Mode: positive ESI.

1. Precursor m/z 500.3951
87.0441:100[C4H7O2+] 325.2736:74[C20H37O3+] 191.1069:43[C12H15O2+] 81.0700:39[C6H9+] 95.0855:39[C7H11+] 57.0703:37[C4H9+] 99.0441:27[C5H7O2+] 95.0490:26[C6H7O+] 83.0856:25[C6H11+] 71.0857:24[C5H11+] 109.1014:22[C8H13+] 209.1175:21[C12H17O3+] 97.0649:21[C6H9O+] 85.1013:20[C6H13+] 326.2775:19 239.2362:19[C16H31O+] 125.0599:18[C7H9O2+] 69.0702:17[C5H9+]
Interpretation: Tentative composition C28H54NO6+. (p = 0.59). Eluted at 7.0 min.

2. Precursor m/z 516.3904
313.2734:100[C19H37O3+] 123.0805:83[C8H11O+] 95.0855:70[C7H11+] 207.1018:70[C12H15O3+] 81.0700:69[C6H9+] 225.1118:48[C12H17O4+] 57.0703:47[C4H9+] 165.0912:45[C10H13O2+] 97.1012:42[C7H13+] 245.1384:41[C12H21O5+] 123.1172:35[C9H15+] 71.0858:34[C5H11+] 99.0441:33[C5H7O2+] 179.1067:32[C11H15O2+] 85.1012:32[C6H13+] 109.1014:30[C8H13+] 243.1226:30[C12H19O5+] 227.1273:29[C12H19O4+]
Interpretation: Tentative composition C28H54NO7+. Eluted at 7.0 min.

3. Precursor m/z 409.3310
111.0806:100[C7H11O+] 95.0491:68[C6H7O+] 153.0913:49[C9H13O2+] 135.0806:40[C9H11O+] 195.1236:26 89.0600:22 93.0700:21[C7H9+] 133.0862:16 107.0857:12[C8H11+] 57.0704:11[C4H9+] 95.0856:11[C7H11+] 67.0545:10[C5H7+] 71.0859:9[C5H11+] 109.1014:9[C8H13+] 81.0701:8[C6H9+] 112.0840:7 339.0206:6 85.1014:6[C6H13+]
Interpretation: Ion C25H45O4+, likely [M+H]+ of C25H44O4; structure open. (p = 0.75). Eluted at 7.2 min.

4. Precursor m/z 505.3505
199.1332:100[C11H19O3+] 249.1096:48[C12H18NaO4+] 505.3514:47[C28H50NaO6+ precursor] 200.1370:22 109.1013:11[C8H13+] 383.9926:9 81.0701:9[C6H9+] 71.0859:9[C5H11+] 162.0966:9 87.9889:8 57.0704:7[C4H9+] 232.2540:7 164.0836:7 92.9378:6 70.8853:6
Interpretation: Tentative composition C28H50NaO6+. Another ion of the same compound would help confirm this. (p = 0.68). Eluted at 7.2 min.

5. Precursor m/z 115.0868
73.0762:100[C3H9N2+] 72.0810:57[C4H10N+] 70.0654:52[C4H8N+] 56.0499:43[C3H6N+] 98.0964:32 97.0760:30[C5H9N2+] 74.0966:27 115.0867:14[C5H11N2O+ precursor] 58.0656:13[C3H8N+] 59.0370:12 55.0547:10[C4H7+] 59.9907:9 84.0638:9 74.0603:9[C3H8NO+] 60.0448:8[C2H6NO+] 59.0608:7[C2H7N2+] 71.0607:6[C3H7N2+] 88.0216:6
Interpretation: Ion C5H11N2O+, likely [M+H]+ of C5H10N2O; structure open. (p = 0.89). Eluted at 7.2 min.

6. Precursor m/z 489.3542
233.1148:100[C12H18NaO3+] 235.1299:12[C12H20NaO3+] 98.0713:12 234.1181:12 489.3548:11[C28H50NaO5+ precursor] 91.8901:10 457.3503:5 249.1493:5[C15H21O3+] 213.1891:5 457.7579:5 91.8877:5 168.2064:4 109.8982:4 226.1011:4 66.9306:4
Interpretation: Ion C28H50NaO5+, likely [M+Na]+ of C28H50O5; structure open. Another ion of the same compound would help confirm this. (p = 0.89). Eluted at 7.5 min.

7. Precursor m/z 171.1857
100.1121:100[C6H14N+] 132.0558:16 91.0291:11 72.0810:10[C4H10N+] 128.1435:9[C8H18N+] 171.1855:6[C10H23N2+ precursor] 126.1029:6 113.1075:6[C6H13N2+] 101.1154:5 150.0662:4 59.0608:4[C2H7N2+] 89.0710:4 90.0213:4 86.0965:4 72.0446:4 85.0761:3 146.0713:3 154.1338:3
Interpretation: Ion C10H23N2+, likely [M+H]+ of C10H22N2; structure open. (p = 0.78). Eluted at 7.5 min.

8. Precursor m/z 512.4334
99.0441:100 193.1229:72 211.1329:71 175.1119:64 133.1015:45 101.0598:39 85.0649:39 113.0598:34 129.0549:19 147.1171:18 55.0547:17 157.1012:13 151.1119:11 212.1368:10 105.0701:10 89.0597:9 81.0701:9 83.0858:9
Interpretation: Low-mass fragments fit 157.1012 C12H13+, 151.1119 C10H15O+, 147.1171 C11H15+, 133.1015 C10H13+, 129.0549 C6H9O3+, 113.0598 C6H9O2+, 105.0701 C8H9+, 101.0598 C5H9O2+, 99.0441 C5H7O2+, 89.0597 C4H9O2+, 85.0649 C5H9O+, 83.0858 C6H11+, 81.0701 C6H9+, 55.0547 C4H7+. Eluted at 7.7 min.

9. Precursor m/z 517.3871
233.1148:100[C12H18NaO3+] 234.1181:15 517.3867:11[C30H54NaO5+ precursor] 335.7041:4 241.9123:4 91.8900:4 232.1951:3 281.2150:3 102.0180:3 129.1621:3
Interpretation: Tentative composition C30H54NaO5+. Another ion of the same compound would help confirm this. (p = 0.67). Eluted at 7.8 min.

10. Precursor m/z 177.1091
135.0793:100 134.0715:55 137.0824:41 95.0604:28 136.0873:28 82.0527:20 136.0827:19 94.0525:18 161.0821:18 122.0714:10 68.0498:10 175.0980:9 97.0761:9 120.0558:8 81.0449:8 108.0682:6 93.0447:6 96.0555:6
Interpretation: Low-mass fragments fit 96.0555 C4H6N3+, 95.0604 C5H7N2+. Eluted at 7.9 min.

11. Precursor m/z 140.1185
98.0713:100[C4H8N3+] 122.0715:54 140.1185:24[C7H14N3+ precursor] 116.9721:23 95.0604:21[C5H7N2+] 99.0553:15 97.0761:15[C5H9N2+] 108.0683:12[C6H8N2+•] 123.0918:12[C7H11N2+] 99.0917:11[C5H11N2+] 100.0506:11 56.0500:10[C3H6N+] 81.0449:10[C4H5N2+] 82.0653:9[C5H8N+] 58.0292:9 71.0607:8[C3H7N2+] 58.0656:7[C3H8N+] 98.9613:6
Interpretation: Ion C7H14N3+, likely [M+H]+ of C7H13N3; structure open. (p = 0.87). Eluted at 8.1 min.

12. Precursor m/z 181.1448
113.9639:100 181.1449:55[C9H17N4+ precursor] 139.0982:55[C6H11N4+] 123.0918:53[C7H11N2+] 138.1028:53[C7H12N3+] 112.0871:43[C5H10N3+] 97.0760:42[C5H9N2+] 110.0713:34[C5H8N3+] 59.0609:33[C2H7N2+] 70.0655:33[C4H8N+] 139.9882:32 116.9722:30 111.0919:29[C6H11N2+] 136.0874:28[C7H10N3+] 98.0714:26[C4H8N3+] 124.0876:25[C6H10N3+] 56.0501:23[C3H6N+] 137.0827:22[C6H9N4+]
Interpretation: Tentative composition C9H17N4+. The call may need more than this one scan. (p = 0.83). Eluted at 8.2 min.

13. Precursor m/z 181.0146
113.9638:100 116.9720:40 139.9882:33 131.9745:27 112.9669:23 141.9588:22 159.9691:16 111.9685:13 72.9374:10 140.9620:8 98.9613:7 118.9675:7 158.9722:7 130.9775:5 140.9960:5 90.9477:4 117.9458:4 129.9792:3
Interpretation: Reads as inorganic or metal-containing ion. (p = 0.80). Eluted at 8.3 min.

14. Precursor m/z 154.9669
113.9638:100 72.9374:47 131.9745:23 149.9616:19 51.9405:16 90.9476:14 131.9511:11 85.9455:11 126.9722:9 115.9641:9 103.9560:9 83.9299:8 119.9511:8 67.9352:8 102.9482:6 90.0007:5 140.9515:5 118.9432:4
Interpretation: Reads as inorganic or metal-containing ion. (p = 0.80). Eluted at 8.4 min.

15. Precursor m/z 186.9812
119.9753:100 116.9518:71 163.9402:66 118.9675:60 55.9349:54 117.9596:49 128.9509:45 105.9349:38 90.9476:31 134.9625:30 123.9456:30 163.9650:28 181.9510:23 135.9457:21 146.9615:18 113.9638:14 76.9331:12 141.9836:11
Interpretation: Reads as inorganic or metal-containing ion. (p = 0.80). Eluted at 8.5 min.

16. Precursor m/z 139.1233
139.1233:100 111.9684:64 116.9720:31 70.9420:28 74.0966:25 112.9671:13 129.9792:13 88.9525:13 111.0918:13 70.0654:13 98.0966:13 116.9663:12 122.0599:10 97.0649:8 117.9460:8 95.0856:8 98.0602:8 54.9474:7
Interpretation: Tentative composition C8H15N2+. The call may need more than this one scan. Eluted at 9.1 min.

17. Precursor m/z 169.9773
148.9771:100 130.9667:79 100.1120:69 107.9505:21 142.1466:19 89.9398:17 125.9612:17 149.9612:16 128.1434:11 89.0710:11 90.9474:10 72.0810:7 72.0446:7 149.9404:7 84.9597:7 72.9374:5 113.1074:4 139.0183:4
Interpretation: Reads as iron adduct ion (FeC4H6N2O2+). (p = 0.97). Eluted at 9.7 min.

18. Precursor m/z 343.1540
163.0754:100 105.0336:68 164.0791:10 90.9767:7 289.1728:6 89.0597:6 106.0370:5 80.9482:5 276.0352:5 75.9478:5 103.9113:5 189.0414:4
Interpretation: Candidate ion formulas, none certain: C20H23O5+ (score 0.85, explains 49%). If C20H23O5+: fragment formulas: 163.0754 C10H11O2+, 105.0336 C7H5O+. Eluted at 9.8 min.

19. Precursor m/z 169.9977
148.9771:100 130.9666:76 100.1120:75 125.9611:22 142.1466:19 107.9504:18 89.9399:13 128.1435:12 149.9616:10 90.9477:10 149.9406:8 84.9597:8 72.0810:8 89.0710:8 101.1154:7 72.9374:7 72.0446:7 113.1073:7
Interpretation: Unknown. Eluted at 9.8 min.

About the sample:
Organism: Homo sapiens
Mass spectrometer: Q Exactive
Study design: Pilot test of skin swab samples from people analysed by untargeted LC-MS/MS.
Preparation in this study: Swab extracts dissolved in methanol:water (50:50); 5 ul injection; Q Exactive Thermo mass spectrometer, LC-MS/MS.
Method: Q Exactive, LC-MS/MS
Extract: methanol:water (50:50)
Material: skin swab
Dataset: CMI Loreal pilot swab samples test
